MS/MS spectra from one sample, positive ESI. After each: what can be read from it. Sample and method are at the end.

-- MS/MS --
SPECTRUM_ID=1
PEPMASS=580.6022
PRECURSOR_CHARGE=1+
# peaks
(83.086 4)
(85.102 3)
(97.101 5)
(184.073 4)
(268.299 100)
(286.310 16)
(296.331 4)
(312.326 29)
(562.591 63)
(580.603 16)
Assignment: C38H78NO2+; most likely C38H77NO2 as [M+H]+. No structure assigned. Elutes at 13.2 min. Energy setting: 25.

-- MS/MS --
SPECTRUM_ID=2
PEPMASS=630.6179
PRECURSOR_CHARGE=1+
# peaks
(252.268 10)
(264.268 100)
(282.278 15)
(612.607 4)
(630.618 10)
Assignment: Composition C42H80NO2+; not identified further. Elutes at 13.2 min. Energy setting: 25.

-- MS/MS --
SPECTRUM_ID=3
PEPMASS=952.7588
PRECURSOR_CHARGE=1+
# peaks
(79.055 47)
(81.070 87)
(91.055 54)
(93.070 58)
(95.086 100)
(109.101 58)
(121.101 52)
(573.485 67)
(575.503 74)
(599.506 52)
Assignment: Small ions: 121.101 C9H13+, 109.101 C8H13+, 95.086 C7H11+, 93.070 C7H9+, 91.055 C7H7+, 81.070 C6H9+, 79.055 C6H7+. Elutes at 13.2 min. Energy setting: 25.

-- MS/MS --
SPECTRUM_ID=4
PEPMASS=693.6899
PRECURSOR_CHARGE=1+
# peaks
(264.268 100) C18H34N+
(265.272 23)
(282.279 14) C18H36NO+
(337.273 12)
(338.276 11)
(395.352 9) C25H47O3+
(396.355 10)
(630.617 24) C42H80NO2+
(631.621 21)
(658.585 15)
Assignment: Tentatively the lipid Cer 44:2;O2 (C44H85NO3, [M+NH4]+). Estimated probability 0.63. Elutes at 13.2 min. Energy setting: 25.

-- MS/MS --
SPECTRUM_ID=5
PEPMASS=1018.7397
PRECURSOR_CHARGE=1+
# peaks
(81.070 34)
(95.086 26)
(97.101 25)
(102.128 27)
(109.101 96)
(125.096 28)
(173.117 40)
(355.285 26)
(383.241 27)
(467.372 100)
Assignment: Small ions: 109.101 C8H13+, 102.128 C6H16N+, 97.101 C7H13+, 95.086 C7H11+, 81.070 C6H9+. Elutes at 13.3 min. Energy setting: 25.

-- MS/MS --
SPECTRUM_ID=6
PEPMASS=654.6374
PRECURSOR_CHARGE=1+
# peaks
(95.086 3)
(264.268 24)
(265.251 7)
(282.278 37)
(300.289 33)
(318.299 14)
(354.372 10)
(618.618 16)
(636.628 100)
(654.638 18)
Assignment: Likely the lipid Cer 41:0;O3 (C41H83NO4, [M+H]+). Elutes at 13.3 min. Energy setting: 25.

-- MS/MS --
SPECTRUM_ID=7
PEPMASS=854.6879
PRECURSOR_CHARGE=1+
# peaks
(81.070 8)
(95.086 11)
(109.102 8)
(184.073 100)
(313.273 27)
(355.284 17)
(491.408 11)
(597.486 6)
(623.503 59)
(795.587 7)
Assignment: Tentatively the lipid PC O-42:4 (C50H94NO7P, [M+H]+). What was isolated is the M+2 isotope of that ion. Estimated probability 0.69. Elutes at 13.3 min. Energy setting: 25.

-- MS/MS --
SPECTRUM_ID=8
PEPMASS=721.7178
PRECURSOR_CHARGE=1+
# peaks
(252.268 8)
(264.268 100) C18H34N+
(282.279 12) C18H36NO+
(301.215 4)
(422.333 4)
(424.349 3)
(600.606 3)
(602.522 3)
(612.604 8)
(630.618 35)
Assignment: Ion formula probably C46H93N2O3+. Estimated probability 0.57. Elutes at 13.3 min. Energy setting: 25.

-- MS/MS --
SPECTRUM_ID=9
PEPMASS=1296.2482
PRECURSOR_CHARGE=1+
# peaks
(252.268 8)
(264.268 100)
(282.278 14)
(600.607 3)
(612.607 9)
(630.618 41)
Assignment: Composition C84H163N2O6+; not identified further. Elutes at 13.3 min. Energy setting: 25.

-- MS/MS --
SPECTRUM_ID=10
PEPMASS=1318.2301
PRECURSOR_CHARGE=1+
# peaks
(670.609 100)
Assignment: Composition C84H162N2NaO6+; not identified further. Another ion of the same compound would help confirm this. Some main peaks are unassigned, so the spectrum may be mixed. Elutes at 13.3 min. Energy setting: 25.

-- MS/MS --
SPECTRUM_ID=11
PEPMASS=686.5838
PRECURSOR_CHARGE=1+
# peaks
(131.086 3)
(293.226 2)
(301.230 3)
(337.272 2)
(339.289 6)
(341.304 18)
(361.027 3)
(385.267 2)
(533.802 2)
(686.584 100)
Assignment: Composition C42H81KNO3+; not identified further. Another ion of the same compound would help confirm this. Elutes at 13.3 min. Energy setting: 25.

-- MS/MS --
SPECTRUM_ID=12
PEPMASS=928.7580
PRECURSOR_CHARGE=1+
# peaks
(81.070 81) C6H9+
(93.070 40) C7H9+
(95.086 74) C7H11+
(109.101 44) C8H13+
(121.101 39) C9H13+
(293.210 65)
(597.487 58) C39H65O4+
(599.503 100) C39H67O4+
(601.518 39) C39H69O4+
(613.482 57) C39H65O5+
Assignment: Ion formula probably C57H102NO8+. Likely class: Glycerolipids. Estimated probability 0.84. Elutes at 13.3 min. Energy setting: 25.

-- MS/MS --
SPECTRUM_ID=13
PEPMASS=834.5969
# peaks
(81.070 4) C6H9+
(86.097 4) C5H12N+
(91.054 4) C7H7+
(95.086 5) C7H11+
(121.101 3)
(133.101 3)
(184.073 100) C5H15NO4P+
(285.243 4)
(489.393 5) C31H53O4+
(515.407 8)
Assignment: Likely the lipid PC 40:6 (C48H84NO8P, [M+H]+). Estimated probability 0.83. The spectrum may be mixed. Elutes at 13.3 min. Energy setting: 25.

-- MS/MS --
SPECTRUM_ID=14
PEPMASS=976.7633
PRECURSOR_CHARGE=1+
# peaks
(81.070 4) C6H9+
(91.054 3)
(95.085 4)
(266.284 7) C18H36N+
(284.294 16)
(302.304 6)
(368.387 7)
(616.636 4)
(634.649 100) C42H84NO2+
(652.659 31) C42H86NO3+
Assignment: Tentatively the lipid Hex2Cer 42:0;O2 (C54H105NO13, [M+H]+). Estimated probability 0.58. Elutes at 13.3 min. Energy setting: 25.

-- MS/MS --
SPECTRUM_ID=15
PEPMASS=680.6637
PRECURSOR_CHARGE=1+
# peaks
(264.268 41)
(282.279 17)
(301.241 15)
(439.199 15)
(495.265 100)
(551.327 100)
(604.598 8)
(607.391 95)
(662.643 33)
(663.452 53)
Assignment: Unassigned. Elutes at 13.3 min. Energy setting: 25.

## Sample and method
MS platform: Thermo Q Exactive Plus Orbitrap
Run type: pooled QC
Method: positive mode, reversed phase C18
Sample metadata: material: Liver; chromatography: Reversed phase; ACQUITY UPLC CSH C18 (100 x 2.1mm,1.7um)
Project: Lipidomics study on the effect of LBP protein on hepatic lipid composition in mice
